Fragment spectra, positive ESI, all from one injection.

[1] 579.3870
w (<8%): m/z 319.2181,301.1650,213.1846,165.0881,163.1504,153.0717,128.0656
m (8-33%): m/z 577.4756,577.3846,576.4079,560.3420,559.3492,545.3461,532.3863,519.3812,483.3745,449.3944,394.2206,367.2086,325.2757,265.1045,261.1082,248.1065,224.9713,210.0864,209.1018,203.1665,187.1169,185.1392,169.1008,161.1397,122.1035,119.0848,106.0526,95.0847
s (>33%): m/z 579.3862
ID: Low-mass fragments fit 169.1008 C13H13+, 161.1397 C6H17N4O+, 119.0848 C9H11+, 95.0847 C7H11+. Formula: undetermined. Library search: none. Retention time: 437 s.

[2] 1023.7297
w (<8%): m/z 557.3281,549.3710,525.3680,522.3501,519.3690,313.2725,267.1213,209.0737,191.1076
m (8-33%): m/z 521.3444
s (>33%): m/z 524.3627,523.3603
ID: Tentative composition C56H104NaO14+. Much of the strong signal is not assigned to this ion. Retention time: 438 s.

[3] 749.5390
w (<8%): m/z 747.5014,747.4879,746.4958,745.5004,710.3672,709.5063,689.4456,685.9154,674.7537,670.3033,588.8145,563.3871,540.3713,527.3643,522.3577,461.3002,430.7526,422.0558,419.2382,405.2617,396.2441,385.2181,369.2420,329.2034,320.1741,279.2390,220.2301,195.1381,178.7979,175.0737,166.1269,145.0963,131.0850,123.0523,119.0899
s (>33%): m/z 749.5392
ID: Low-mass fragments fit 145.0963 C6H13N2O2+, 131.0850 C10H11+. Formula: undetermined. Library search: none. Retention time: 440 s.

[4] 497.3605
w (<8%): m/z 495.4345,479.3478 [C30H48NaO3+ loss of H2O],439.3838,431.2438,425.2989,424.2822,423.9534,396.2940,395.3061,380.2662,379.2628 [C24H36NaO2+ loss of C6H14O2],332.7632,319.2235 [C18H32NaO3+ loss of C12H18O],313.2650,285.1884,272.2946,239.1309,217.1454,213.1089 [C9H18NaO4+],193.1183,184.0744,175.1122 [C12H15O+],169.1495,167.0688 [C7H12NaO3+],149.0943 [C8H14NaO+],147.1129,137.0992,105.0739
m (8-33%): m/z 497.3626 [C30H50NaO4+ precursor],495.8441,495.3583,439.3179,423.2901,299.1503
s (>33%): m/z 382.2782,381.2763 [C24H38NaO2+ loss of C6H12O2]
ID: Tentative composition C30H50NaO4+. (p = 0.59). Retention time: 440 s.

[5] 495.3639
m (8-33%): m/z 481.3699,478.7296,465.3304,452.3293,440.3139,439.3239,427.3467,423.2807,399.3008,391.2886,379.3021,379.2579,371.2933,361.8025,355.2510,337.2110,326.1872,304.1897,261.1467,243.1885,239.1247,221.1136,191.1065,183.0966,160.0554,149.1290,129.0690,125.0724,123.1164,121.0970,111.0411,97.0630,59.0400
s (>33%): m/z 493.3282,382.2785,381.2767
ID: Low-mass fragments fit 123.1164 C9H15+, 121.0970 C4H13N2O2+. Formula: undetermined. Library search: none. Retention time: 442 s.

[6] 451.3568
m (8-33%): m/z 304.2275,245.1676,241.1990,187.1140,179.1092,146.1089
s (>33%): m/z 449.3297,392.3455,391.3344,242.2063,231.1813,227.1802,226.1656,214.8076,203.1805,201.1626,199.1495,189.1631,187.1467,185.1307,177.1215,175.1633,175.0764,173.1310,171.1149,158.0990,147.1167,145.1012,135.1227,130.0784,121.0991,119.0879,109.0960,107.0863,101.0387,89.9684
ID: Tentative composition C31H47O2+. This scan alone may not settle the call. Retention time: 449 s.

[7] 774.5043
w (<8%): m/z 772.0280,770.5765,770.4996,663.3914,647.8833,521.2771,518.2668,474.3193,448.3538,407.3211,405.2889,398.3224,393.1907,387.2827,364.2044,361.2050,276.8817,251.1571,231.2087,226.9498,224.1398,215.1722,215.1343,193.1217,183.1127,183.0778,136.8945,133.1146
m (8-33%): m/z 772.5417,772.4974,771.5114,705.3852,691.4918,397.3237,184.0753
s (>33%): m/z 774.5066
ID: Tentative composition C44H73NO8P+. This scan alone may not settle the call. Retention time: 452 s.

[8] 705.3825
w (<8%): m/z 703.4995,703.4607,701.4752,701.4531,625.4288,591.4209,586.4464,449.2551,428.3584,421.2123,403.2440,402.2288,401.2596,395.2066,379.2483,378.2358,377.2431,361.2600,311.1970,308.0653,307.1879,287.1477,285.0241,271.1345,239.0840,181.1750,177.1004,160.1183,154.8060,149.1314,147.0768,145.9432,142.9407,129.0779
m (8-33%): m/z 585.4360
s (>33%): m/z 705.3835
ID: Tentative composition C36H58NaO12+. Retention time: 453 s.

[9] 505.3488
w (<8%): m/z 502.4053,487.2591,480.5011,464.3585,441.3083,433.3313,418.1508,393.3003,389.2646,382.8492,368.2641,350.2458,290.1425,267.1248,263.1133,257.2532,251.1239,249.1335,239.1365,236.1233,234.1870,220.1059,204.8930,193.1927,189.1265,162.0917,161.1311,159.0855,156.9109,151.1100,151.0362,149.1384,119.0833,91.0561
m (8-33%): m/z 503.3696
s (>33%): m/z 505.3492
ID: Tentative composition C30H49O6+. This scan alone may not settle the call. Retention time: 456 s.

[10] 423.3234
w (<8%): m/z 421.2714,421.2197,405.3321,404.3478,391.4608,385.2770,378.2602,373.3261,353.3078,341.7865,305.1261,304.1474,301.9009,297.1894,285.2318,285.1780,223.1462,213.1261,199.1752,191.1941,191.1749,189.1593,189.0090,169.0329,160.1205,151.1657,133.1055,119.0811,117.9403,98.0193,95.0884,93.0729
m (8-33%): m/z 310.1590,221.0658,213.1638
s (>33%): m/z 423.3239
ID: Tentative composition C27H44NaO2+. Another ion of the same compound would help confirm this. Retention time: 456 s.

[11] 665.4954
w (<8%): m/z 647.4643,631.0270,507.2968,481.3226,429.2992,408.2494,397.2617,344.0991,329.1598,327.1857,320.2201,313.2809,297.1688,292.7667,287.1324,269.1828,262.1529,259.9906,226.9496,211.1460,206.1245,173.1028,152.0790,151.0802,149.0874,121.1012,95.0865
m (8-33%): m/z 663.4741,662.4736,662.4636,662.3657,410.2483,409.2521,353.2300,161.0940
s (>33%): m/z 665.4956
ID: Low-mass fragments fit 173.1028 C6H13N4O2+, 121.1012 C9H13+, 95.0865 C7H11+. Formula: undetermined. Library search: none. Retention time: 456 s.

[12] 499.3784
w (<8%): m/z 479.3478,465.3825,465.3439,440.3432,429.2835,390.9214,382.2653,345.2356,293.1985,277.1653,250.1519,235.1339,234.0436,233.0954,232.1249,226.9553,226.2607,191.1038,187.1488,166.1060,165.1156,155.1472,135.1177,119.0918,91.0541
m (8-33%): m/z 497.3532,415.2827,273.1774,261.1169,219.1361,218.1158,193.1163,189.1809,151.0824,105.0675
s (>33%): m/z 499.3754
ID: Low-mass fragments fit 135.1177 C10H15+, 91.0541 C7H7+. Commonly read as 91.0541 (benzyl or tropylium), though other structures fit. Formula: undetermined. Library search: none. Retention time: 457 s.

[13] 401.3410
m (8-33%): m/z 341.2829 [C24H37O+ loss of C3H8O],285.2595,272.2024,239.1726,215.1432 [C15H19O+ loss of C12H26O],201.1279 [C14H17O+],199.1521,185.1478,175.1462,173.1301,171.1181,163.1113 [C11H15O+],159.1168 [C12H15+],149.0968 [C10H13O+],147.1171 [C11H15+],144.0903,143.0851 [C11H11+],141.0678,131.0847 [C10H11+],129.0727,119.0836,117.0709 [C9H9+],109.1014 [C8H13+],107.0843,107.0487 [C7H7O+],95.0859 [C7H11+],91.0493
s (>33%): m/z 401.3440 [C27H45O2+ precursor],383.3296 [C27H43O+ loss of H2O],365.3185 [C27H41+ loss of 2 H2O],175.1114 [C12H15O+],161.0922,157.1008 [C12H13+],145.1006 [C11H13+],133.0999,105.0708 [C8H9+]
ID: Likely 7-Oxocholesterol, CC(C)CCCC(C)C1CCC2C3C(=O)C=C4CC(O)CCC4(C)C3CCC12C or a close isomer (C27H44O2, [M+H]+). (p = 0.80). Retention time: 459 s.
Ranked candidates for C27H44O2 [M+H]+: 7-Oxocholesterol, CC(C)CCCC(C)C1CCC2C3C(=O)C=C4CC(O)CCC4(C)C3CCC12C (0.34); CC1=C(C=CC2=CCCC3(C)C2CCC3C(C)CCCC(C)C)CC(O)CC1O (0.08); CC(C)CCCC(C)C1CCC2C3C(C=O)=C4CC(O)CCC4(C)C3CCC12C (0.07); CCCCCCCCC1CCC2C3C(=O)C=C4CC(O)CCC4(C)C3CCC12C (0.07); CC(C)CCCC(C)C1CCC2C3CC(=O)C4=CC(O)CCC4(C)C3CCC12C (in silico) (0.03); other (0.41)

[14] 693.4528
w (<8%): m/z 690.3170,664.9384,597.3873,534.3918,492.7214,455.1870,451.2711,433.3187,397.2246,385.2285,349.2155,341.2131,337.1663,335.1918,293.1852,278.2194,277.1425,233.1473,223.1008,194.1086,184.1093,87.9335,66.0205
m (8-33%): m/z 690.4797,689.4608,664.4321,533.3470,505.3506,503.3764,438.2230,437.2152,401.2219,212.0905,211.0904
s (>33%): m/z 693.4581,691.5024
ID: Composition C37H66NaO10+; not identified further. This scan alone may not settle the call. Retention time: 460 s.

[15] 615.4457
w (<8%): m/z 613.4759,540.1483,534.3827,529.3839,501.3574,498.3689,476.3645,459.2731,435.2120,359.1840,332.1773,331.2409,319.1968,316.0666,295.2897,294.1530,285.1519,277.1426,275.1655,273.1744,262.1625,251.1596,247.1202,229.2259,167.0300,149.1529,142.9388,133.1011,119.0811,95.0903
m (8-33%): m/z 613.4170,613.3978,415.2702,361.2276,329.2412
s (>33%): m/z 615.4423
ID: Low-mass fragments fit 133.1011 C10H13+, 119.0811 C4H11N2O2+. Formula: undetermined. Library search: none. Retention time: 460 s.

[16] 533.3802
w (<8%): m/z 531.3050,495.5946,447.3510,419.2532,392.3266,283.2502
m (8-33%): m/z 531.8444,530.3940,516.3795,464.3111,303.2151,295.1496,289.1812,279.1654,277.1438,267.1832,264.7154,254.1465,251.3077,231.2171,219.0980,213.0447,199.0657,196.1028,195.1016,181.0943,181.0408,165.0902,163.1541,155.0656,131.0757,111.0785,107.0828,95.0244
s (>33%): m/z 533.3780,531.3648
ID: Tentative composition C30H54NaO6+. The call may need more than this one scan. Retention time: 465 s.

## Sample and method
Species named by the depositors: Homo sapiens
Instrument: maXis
Preparation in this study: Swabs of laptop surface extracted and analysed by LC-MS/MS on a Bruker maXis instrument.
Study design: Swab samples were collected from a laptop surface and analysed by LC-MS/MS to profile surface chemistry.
Material: laptop surface swab
Setting: laptop surface
Study: laptop v3
